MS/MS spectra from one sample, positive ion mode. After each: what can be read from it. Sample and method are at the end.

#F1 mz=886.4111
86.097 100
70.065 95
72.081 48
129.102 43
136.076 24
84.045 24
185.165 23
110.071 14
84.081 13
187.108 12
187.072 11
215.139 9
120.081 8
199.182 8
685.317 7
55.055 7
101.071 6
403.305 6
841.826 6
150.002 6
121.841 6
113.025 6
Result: Low-mass fragments fit 136.076 C8H10NO+, 120.081 C8H10N+, 110.071 C5H8N3+, 101.071 C4H9N2O+, 86.097 C5H12N+, 84.081 C5H10N+, 84.045 C4H6NO+, 72.081 C4H10N+, 70.065 C4H8N+, 55.055 C4H7+. Often a marker: 136.076 (tyrosine immonium), 86.097 (leucine or isoleucine immonium), 84.045 (glutamate or glutamine fragment); isomers are possible. No confident formula. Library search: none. Retention 177 s.

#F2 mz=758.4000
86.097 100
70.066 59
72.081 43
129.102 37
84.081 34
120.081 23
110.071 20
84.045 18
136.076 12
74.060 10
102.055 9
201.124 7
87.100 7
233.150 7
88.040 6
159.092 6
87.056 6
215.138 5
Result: Low-mass fragments fit 159.092 C10H11N2+, 136.076 C8H10NO+, 120.081 C8H10N+, 110.071 C5H8N3+, 102.055 C4H8NO2+, 88.040 C3H6NO2+, 87.056 C3H7N2O+, 86.097 C5H12N+, 84.081 C5H10N+, 84.045 C4H6NO+, 74.060 C3H8NO+, 72.081 C4H10N+, 70.066 C4H8N+. Often a marker: 120.081 (phenylalanine immonium), 110.071 (histidine immonium), 86.097 (leucine or isoleucine immonium); isomers are possible. No confident formula. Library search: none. Retention 222 s.

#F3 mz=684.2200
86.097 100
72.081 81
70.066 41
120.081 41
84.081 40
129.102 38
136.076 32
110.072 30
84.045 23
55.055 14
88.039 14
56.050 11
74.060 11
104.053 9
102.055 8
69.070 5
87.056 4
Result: Low-mass fragments fit 136.076 C8H10NO+, 120.081 C8H10N+, 110.072 C5H8N3+, 102.055 C4H8NO2+, 88.039 C3H6NO2+, 86.097 C5H12N+, 84.081 C5H10N+, 84.045 C4H6NO+, 74.060 C3H8NO+, 72.081 C4H10N+, 70.066 C4H8N+, 56.050 C3H6N+, 55.055 C4H7+. Often a marker: 136.076 (tyrosine immonium), 120.081 (phenylalanine immonium), 110.072 (histidine immonium); isomers are possible. Formula candidates: C36H34N3O11+ 0.10. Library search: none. Retention 315 s.

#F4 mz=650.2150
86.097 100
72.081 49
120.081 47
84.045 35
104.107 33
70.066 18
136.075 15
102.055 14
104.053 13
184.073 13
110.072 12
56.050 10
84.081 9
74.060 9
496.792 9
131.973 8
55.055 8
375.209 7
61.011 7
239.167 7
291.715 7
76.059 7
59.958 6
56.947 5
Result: Low-mass fragments fit 120.081 C8H10N+, 104.107 C5H14NO+, 102.055 C4H8NO2+, 86.097 C5H12N+, 84.081 C5H10N+, 84.045 C4H6NO+, 74.060 C3H8NO+, 72.081 C4H10N+, 70.066 C4H8N+, 56.050 C3H6N+, 55.055 C4H7+. Often a marker: 120.081 (phenylalanine immonium), 104.107 (choline), 84.045 (glutamate or glutamine fragment); isomers are possible. No confident formula. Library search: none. Retention 394 s.

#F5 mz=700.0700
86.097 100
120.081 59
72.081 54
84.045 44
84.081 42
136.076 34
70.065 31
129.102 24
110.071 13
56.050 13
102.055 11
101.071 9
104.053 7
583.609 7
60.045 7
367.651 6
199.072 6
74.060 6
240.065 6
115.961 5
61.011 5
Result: Low-mass fragments fit 136.076 C8H10NO+, 120.081 C8H10N+, 110.071 C5H8N3+, 102.055 C4H8NO2+, 101.071 C4H9N2O+, 86.097 C5H12N+, 84.081 C5H10N+, 84.045 C4H6NO+, 74.060 C3H8NO+, 72.081 C4H10N+, 70.065 C4H8N+, 60.045 C2H6NO+, 56.050 C3H6N+. Often a marker: 136.076 (tyrosine immonium), 120.081 (phenylalanine immonium), 86.097 (leucine or isoleucine immonium); isomers are possible. No confident formula. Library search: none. Retention 718 s.

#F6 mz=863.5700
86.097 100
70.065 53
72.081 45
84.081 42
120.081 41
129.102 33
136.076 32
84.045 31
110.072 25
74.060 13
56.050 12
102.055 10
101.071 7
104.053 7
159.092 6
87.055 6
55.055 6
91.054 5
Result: Low-mass fragments fit 159.092 C10H11N2+, 136.076 C8H10NO+, 120.081 C8H10N+, 110.072 C5H8N3+, 102.055 C4H8NO2+, 101.071 C4H9N2O+, 91.054 C7H7+, 87.055 C3H7N2O+, 86.097 C5H12N+, 84.081 C5H10N+, 84.045 C4H6NO+, 74.060 C3H8NO+, 72.081 C4H10N+, 70.065 C4H8N+, 56.050 C3H6N+, 55.055 C4H7+. Often a marker: 136.076 (tyrosine immonium), 120.081 (phenylalanine immonium), 110.072 (histidine immonium); isomers are possible. No confident formula. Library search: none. Retention 299 s.

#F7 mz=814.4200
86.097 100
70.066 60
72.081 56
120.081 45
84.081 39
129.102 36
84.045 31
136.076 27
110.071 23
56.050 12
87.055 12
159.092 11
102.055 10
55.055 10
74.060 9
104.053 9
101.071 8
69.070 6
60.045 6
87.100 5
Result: Low-mass fragments fit 159.092 C10H11N2+, 136.076 C8H10NO+, 120.081 C8H10N+, 110.071 C5H8N3+, 102.055 C4H8NO2+, 101.071 C4H9N2O+, 87.055 C3H7N2O+, 86.097 C5H12N+, 84.081 C5H10N+, 84.045 C4H6NO+, 74.060 C3H8NO+, 72.081 C4H10N+, 70.066 C4H8N+, 69.070 C5H9+, 60.045 C2H6NO+, 56.050 C3H6N+, 55.055 C4H7+. Often a marker: 136.076 (tyrosine immonium), 120.081 (phenylalanine immonium), 110.071 (histidine immonium); isomers are possible. No confident formula. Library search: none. Retention 306 s.

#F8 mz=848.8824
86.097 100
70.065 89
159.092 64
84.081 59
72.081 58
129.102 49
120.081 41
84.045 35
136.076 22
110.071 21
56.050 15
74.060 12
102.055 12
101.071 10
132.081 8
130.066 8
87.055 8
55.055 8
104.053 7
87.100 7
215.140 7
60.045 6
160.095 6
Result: Low-mass fragments fit 159.092 C10H11N2+, 136.076 C8H10NO+, 132.081 C9H10N+, 130.066 C9H8N+, 120.081 C8H10N+, 110.071 C5H8N3+, 102.055 C4H8NO2+, 101.071 C4H9N2O+, 87.055 C3H7N2O+, 86.097 C5H12N+, 84.081 C5H10N+, 84.045 C4H6NO+, 74.060 C3H8NO+, 72.081 C4H10N+, 70.065 C4H8N+, 60.045 C2H6NO+, 56.050 C3H6N+, 55.055 C4H7+. Often a marker: 159.092 (tryptophan immonium), 136.076 (tyrosine immonium), 120.081 (phenylalanine immonium); isomers are possible. No confident formula. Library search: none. Retention 245 s.

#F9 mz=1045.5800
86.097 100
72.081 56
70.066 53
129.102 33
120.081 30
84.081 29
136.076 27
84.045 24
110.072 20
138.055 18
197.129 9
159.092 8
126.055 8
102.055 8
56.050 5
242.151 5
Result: Low-mass fragments fit 159.092 C10H11N2+, 136.076 C8H10NO+, 126.055 C6H8NO2+, 120.081 C8H10N+, 110.072 C5H8N3+, 102.055 C4H8NO2+, 86.097 C5H12N+, 84.081 C5H10N+, 84.045 C4H6NO+, 72.081 C4H10N+, 70.066 C4H8N+, 56.050 C3H6N+. Often a marker: 136.076 (tyrosine immonium), 120.081 (phenylalanine immonium), 110.072 (histidine immonium); isomers are possible. No confident formula. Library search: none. Retention 302 s.

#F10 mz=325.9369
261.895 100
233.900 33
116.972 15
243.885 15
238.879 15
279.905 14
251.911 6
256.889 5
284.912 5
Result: Reads as inorganic or metal-containing ion. Retention 630 s.

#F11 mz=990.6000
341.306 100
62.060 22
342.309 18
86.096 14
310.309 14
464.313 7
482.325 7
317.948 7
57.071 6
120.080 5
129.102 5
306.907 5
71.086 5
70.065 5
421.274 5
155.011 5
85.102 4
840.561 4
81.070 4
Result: Low-mass fragments fit 120.080 C8H10N+, 86.096 C5H12N+, 62.060 C2H8NO+, 57.071 C4H9+. No confident formula. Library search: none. Retention 406 s.

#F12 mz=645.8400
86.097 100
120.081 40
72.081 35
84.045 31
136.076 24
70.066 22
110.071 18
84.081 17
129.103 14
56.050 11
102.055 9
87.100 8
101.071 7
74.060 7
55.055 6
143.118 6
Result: Low-mass fragments fit 136.076 C8H10NO+, 120.081 C8H10N+, 110.071 C5H8N3+, 102.055 C4H8NO2+, 101.071 C4H9N2O+, 86.097 C5H12N+, 84.081 C5H10N+, 84.045 C4H6NO+, 74.060 C3H8NO+, 72.081 C4H10N+, 70.066 C4H8N+, 56.050 C3H6N+, 55.055 C4H7+. Often a marker: 136.076 (tyrosine immonium), 120.081 (phenylalanine immonium), 110.071 (histidine immonium); isomers are possible. No confident formula. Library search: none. Retention 300 s.

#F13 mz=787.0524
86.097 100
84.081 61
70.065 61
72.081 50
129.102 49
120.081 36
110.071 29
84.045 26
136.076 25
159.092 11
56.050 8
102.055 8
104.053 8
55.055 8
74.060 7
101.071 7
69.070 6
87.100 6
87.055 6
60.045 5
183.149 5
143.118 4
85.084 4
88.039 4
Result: Low-mass fragments fit 159.092 C10H11N2+, 136.076 C8H10NO+, 120.081 C8H10N+, 110.071 C5H8N3+, 102.055 C4H8NO2+, 101.071 C4H9N2O+, 87.055 C3H7N2O+, 86.097 C5H12N+, 84.081 C5H10N+, 84.045 C4H6NO+, 74.060 C3H8NO+, 72.081 C4H10N+, 70.065 C4H8N+, 69.070 C5H9+, 60.045 C2H6NO+, 56.050 C3H6N+, 55.055 C4H7+. Often a marker: 136.076 (tyrosine immonium), 120.081 (phenylalanine immonium), 110.071 (histidine immonium); isomers are possible. No confident formula. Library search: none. Retention 264 s.

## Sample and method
Source: Mus musculus
Mass spectrometer: Q Exactive
Method: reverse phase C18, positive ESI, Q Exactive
Extract: methanol-water (1:1)
Study: ABX 3D Mouse Plates 1-16
Accession: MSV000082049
